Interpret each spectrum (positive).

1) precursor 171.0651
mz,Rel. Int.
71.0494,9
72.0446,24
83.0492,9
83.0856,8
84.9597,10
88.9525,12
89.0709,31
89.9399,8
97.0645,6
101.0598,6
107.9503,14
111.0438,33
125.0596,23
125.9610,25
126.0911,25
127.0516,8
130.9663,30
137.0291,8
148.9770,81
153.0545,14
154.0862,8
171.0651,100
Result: The ion is C8H11O4+. This scan alone may not settle the call. Much of the strong signal is not assigned to this ion. RT = 59 s

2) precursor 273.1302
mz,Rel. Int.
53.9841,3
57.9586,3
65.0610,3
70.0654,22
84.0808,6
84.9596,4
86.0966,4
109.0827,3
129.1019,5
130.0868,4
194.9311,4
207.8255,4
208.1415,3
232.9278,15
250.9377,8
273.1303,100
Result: By mass alone: 84.0808 C5H10N+, 70.0654 C4H8N+. RT = 69 s

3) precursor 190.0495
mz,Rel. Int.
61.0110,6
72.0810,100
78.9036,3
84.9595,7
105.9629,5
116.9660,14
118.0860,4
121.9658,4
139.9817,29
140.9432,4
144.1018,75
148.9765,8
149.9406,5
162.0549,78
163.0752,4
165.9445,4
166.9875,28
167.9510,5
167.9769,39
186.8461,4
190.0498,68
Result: C10H8NO3+; most likely C10H7NO3 as [M+H]+. No structure assigned. Much of the strong signal is not assigned to this ion. RT = 77 s

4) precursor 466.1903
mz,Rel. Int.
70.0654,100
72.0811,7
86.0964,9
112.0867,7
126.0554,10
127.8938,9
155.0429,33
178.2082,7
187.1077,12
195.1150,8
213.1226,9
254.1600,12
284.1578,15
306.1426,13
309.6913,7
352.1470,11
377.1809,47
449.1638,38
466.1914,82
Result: Ranked ion formulas (unconfirmed): C24H28N5O3S+ 0.42. Mass differences fit NH3 to 449.1638. By mass alone: 126.0554 C6H8NO2+, 112.0867 C5H10N3+, 86.0964 C5H12N+, 72.0811 C4H10N+, 70.0654 C4H8N+. RT = 62 s

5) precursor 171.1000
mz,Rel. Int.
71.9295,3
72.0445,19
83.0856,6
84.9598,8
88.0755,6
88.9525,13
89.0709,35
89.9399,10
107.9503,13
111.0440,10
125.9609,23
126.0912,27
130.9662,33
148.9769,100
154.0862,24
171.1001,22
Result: By mass alone: 126.0912 C7H12NO+, 111.0440 C6H7O2+, 83.0856 C6H11+. RT = 73 s

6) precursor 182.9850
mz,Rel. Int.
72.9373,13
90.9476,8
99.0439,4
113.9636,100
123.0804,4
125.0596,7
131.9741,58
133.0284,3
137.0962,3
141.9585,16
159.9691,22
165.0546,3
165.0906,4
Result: Likely inorganic or metal-containing ion. Confidence 0.80. RT = 77 s

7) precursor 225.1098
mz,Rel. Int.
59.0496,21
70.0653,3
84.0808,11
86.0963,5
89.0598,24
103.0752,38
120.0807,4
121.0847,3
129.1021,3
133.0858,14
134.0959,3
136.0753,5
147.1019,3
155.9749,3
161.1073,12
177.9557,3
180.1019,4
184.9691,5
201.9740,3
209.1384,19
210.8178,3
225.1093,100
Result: By mass alone: 161.1073 C10H13N2+, 147.1019 C7H15O3+, 134.0959 C9H12N+, 133.0858 C6H13O3+, 129.1021 C6H13N2O+, 120.0807 C8H10N+, 103.0752 C5H11O2+, 89.0598 C4H9O2+, 86.0963 C5H12N+, 84.0808 C5H10N+, 70.0653 C4H8N+, 59.0496 C3H7O+. RT = 70 s

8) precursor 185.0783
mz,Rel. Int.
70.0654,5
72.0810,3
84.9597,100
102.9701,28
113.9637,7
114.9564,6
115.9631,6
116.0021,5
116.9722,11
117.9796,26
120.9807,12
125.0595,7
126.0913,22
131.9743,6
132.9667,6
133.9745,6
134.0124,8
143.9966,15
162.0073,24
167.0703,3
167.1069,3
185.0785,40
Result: Likely inorganic or metal-containing ion. Confidence 0.80. RT = 59 s

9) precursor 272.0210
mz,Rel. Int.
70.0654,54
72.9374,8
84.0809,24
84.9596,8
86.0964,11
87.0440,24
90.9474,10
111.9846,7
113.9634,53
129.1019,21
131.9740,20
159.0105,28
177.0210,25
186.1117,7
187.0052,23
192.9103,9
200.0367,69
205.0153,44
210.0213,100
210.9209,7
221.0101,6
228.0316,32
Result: Ranked ion formulas (unconfirmed): C10H10NO6S+ 0.34. Mass differences fit CO2 to 228.0316. By mass alone: 87.0440 C4H7O2+, 70.0654 C4H8N+. RT = 63 s

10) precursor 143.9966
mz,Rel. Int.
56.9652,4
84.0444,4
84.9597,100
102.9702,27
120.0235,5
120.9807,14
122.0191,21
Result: Likely inorganic or metal-containing ion. Confidence 0.80. RT = 68 s

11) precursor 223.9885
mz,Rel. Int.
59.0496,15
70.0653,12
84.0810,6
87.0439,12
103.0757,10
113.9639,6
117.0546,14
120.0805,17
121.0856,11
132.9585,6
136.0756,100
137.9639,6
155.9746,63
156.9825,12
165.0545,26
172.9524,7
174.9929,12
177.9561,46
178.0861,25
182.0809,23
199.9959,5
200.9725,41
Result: Likely iron adduct ion: FeC7H8N2O3+. Confidence 0.93. RT = 67 s

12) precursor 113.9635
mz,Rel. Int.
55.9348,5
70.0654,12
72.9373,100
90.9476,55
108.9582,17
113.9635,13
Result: Likely iron adduct ion: FeC2H4NO+. Confidence 0.97. RT = 66 s

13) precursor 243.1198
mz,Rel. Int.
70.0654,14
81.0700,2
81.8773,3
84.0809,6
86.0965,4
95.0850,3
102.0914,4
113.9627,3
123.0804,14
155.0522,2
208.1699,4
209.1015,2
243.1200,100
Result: By mass alone: 102.0914 C5H12NO+, 86.0965 C5H12N+, 84.0809 C5H10N+, 81.0700 C6H9+. RT = 75 s

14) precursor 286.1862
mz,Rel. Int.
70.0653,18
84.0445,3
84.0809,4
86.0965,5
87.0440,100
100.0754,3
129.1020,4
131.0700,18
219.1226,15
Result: Ion formula probably C11H28NO7+. Confidence 0.71. RT = 63 s.
Peaks: 219.1226 C10H19O5+ loss of CH9NO2; 131.0700 C6H11O3+; 87.0440 C4H7O2+
Possible structures for C11H24O7 [M+NH4]+ (probability): COC(O)COCCOCCOCCOCCO (0.14); not listed (0.86)

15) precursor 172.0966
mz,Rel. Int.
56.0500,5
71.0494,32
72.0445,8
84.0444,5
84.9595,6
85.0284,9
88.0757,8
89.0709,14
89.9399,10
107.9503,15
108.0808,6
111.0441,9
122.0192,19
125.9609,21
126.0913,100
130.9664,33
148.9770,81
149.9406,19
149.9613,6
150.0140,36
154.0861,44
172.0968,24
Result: C8H14NO3+; most likely C8H13NO3 as [M+H]+. No structure assigned. Much of the strong signal is not assigned to this ion. RT = 61 s

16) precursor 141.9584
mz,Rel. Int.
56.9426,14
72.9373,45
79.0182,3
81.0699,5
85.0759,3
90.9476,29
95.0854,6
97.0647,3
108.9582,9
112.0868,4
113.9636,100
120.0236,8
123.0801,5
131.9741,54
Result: Likely inorganic or metal-containing ion. Confidence 0.80. RT = 66 s

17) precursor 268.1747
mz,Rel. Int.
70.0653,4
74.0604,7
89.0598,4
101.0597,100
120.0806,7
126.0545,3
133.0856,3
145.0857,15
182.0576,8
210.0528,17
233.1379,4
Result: Tentatively 2-[2-[2-(2-hydroxyethoxy)ethoxy]ethoxy]ethyl propanoate, CCC(=O)OCCOCCOCCOCCO (C11H22O6, [M+NH4]+). Confidence 0.66. RT = 71 s.
Peaks: 145.0857 C7H13O3+; 101.0597 C5H9O2+
Possible structures for C11H22O6 [M+NH4]+ (probability): 2-[2-[2-(2-hydroxyethoxy)ethoxy]ethoxy]ethyl propanoate, CCC(=O)OCCOCCOCCOCCO (0.66); not listed (0.34)

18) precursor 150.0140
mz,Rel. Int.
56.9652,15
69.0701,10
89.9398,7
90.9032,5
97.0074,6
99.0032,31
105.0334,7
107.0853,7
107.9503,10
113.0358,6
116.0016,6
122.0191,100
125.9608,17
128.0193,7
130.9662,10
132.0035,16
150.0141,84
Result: Mass differences fit H2O to 132.0035, CO to 122.0191. RT = 64 s

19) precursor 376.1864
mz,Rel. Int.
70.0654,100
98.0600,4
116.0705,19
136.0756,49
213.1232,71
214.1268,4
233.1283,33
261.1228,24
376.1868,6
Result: Likely Tyr-Pro-Pro, NC(Cc1ccc(O)cc1)C(=O)N1CCCC1C(=O)N1CCCC1C(=O)O or a close isomer (C19H25N3O5, [M+H]+). Class: Polypeptides. Confidence 0.75. RT = 68 s.
Peaks: 376.1868 C19H26N3O5+ precursor; 261.1228 C14H17N2O3+; 233.1283 C13H17N2O2+; 213.1232 C10H17N2O3+; 136.0756 C8H10NO+; 116.0705 C5H10NO2+; 98.0600 C5H8NO+; 70.0654 C4H8N+
Possible structures for C19H25N3O5 [M+H]+ (probability): Tyr-Pro-Pro, NC(Cc1ccc(O)cc1)C(=O)N1CCCC1C(=O)N1CCCC1C(=O)O (0.75); not listed (0.25)

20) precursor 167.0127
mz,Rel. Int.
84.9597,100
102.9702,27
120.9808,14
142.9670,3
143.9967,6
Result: Likely inorganic or metal-containing ion. Confidence 0.80. RT = 73 s

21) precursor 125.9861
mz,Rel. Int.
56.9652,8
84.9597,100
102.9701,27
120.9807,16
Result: Likely calcium adduct ion: CaC3H4NO2+. Confidence 0.65. RT = 64 s

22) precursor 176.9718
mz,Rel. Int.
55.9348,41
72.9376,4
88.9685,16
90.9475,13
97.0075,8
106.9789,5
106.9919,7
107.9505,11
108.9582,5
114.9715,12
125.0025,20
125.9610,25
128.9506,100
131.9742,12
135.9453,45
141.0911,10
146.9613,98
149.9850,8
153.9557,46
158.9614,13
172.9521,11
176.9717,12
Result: Likely inorganic or metal-containing ion. Confidence 0.80. RT = 72 s

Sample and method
Sample origin: Homo sapiens
Mass spectrometer: Q Exactive
Study design: Human samples (likely saliva cortisol series) collected at several times of day and profiled by untargeted LC-MS as part of a SEED project. The design supports comparing collection time points within the same subject.
Preparation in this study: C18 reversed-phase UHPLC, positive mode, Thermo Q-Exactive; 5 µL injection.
Sample: time: waking; method: C18 reversed-phase, positive mode, Q Exactive
Dataset: SEED - - part 1 Jan 2018
